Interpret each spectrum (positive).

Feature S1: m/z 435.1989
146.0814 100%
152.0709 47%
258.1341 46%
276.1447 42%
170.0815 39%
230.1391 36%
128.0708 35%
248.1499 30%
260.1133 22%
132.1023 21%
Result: Main product ions: 258.1341 C12H20NO5+, 152.0709 C8H10NO2+, 146.0814 C6H12NO3+. Likely formula C18H30N2O10 ([M+H]+, ion C18H31N2O10+). Observed at 49 s.

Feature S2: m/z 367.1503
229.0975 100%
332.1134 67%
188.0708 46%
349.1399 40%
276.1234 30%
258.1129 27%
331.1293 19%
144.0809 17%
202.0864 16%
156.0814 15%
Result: Fragments: 349.1399 C17H21N2O6+, 332.1134 C17H18NO6+, 276.1234 C15H18NO4+, 258.1129 C15H16NO3+, 229.0975 C13H13N2O2+, 188.0708 C11H10NO2+. [M+H]+ of C17H22N2O7; probably 1-beta-D-Glucopyranosyl-L-tryptophan, NC(Cc1cn(C2OC(CO)C(O)C(O)C2O)c2ccccc12)C(=O)O or a near isomer. Observed at 49 s.
Candidates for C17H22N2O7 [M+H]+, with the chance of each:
0.30 Tryptophan 2-C-mannoside, NC(Cc1c(C2OC(CO)C(O)C(O)C2O)[nH]c2ccccc12)C(=O)O
0.22 1-beta-D-Glucopyranosyl-L-tryptophan, NC(Cc1cn(C2OC(CO)C(O)C(O)C2O)c2ccccc12)C(=O)O
0.03 O=C(O)C1Cc2c([nH]c3ccccc23)C(C(O)C(O)C(O)C(O)CO)N1
0.45 other

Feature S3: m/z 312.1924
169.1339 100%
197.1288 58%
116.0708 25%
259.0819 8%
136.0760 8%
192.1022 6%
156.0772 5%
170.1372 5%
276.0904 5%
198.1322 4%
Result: Main product ions: 197.1288 C10H17N2O2+, 192.1022 C11H14NO2+, 169.1339 C9H17N2O+, 156.0772 C6H10N3O2+, 136.0760 C8H10NO+, 116.0708 C5H10NO2+. [M+H]+ of C15H25N3O4; a weak lead is Pro-Val-Pro, CC(C)C(NC(=O)C1CCCN1)C(=O)N1CCCC1C(=O)O or something close to it. Likely class: Carboxylic acids and derivatives. Observed at 50 s.
Candidates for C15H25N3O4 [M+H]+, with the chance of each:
0.42 Pro-Val-Pro, CC(C)C(NC(=O)C1CCCN1)C(=O)N1CCCC1C(=O)O
0.11 Val-pro-pro, CC(C)C(N)C(=O)N1CCCC1C(=O)N1CCCC1C(=O)O
0.47 other

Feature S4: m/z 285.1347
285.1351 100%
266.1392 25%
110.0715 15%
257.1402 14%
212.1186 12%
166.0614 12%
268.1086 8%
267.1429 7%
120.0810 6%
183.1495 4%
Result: Assigned ions: 257.1402 C14H17N4O+, 212.1186 C13H14N3+, 110.0715 C5H8N3+. Likely formula C15H16N4O2 ([M+H]+, ion C15H17N4O2+). Observed at 51 s.
Candidates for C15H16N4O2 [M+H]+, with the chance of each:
0.34 CYCLO(-HIS-PHE), O=C1NC(Cc2cnc[nH]2)C(=O)NC1Cc1ccccc1
0.66 other

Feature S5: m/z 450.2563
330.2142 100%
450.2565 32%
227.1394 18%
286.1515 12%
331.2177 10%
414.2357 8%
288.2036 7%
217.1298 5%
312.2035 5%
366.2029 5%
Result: Unassigned. Observed at 52 s.

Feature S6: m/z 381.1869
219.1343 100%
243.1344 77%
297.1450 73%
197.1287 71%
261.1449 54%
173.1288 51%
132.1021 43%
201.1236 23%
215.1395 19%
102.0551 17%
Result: Fragments: 297.1450 C14H21N2O5+, 243.1344 C11H19N2O4+, 219.1343 C9H19N2O4+, 197.1287 C10H17N2O2+. Likely formula C15H28N2O9 ([M+H]+, ion C15H29N2O9+). Likely class: Carboxylic acids and derivatives. Observed at 55 s.

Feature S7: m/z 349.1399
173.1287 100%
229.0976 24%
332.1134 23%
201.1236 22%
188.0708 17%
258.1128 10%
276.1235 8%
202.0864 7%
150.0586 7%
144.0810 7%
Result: Assigned ions: 332.1134 C17H18NO6+, 229.0976 C13H13N2O2+, 201.1236 C9H17N2O3+. Composition C17H21N2O6+; not identified further. Observed at 55 s.

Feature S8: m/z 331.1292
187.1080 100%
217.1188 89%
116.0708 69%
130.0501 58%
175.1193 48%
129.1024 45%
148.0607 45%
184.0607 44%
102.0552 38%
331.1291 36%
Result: Tentative composition C17H19N2O5+. This ion alone may not settle the call. Observed at 56 s.

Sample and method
Organism or sample type: Methylibium sp. YR605
Acquired on: Q Exactive
Extract: methanol-water (1:1)
Method: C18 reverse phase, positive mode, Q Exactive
Material: culture supernatant
Strain: Methylibium sp. YR605
Medium: R2A
Title: Populus trees 153 microbial isolates
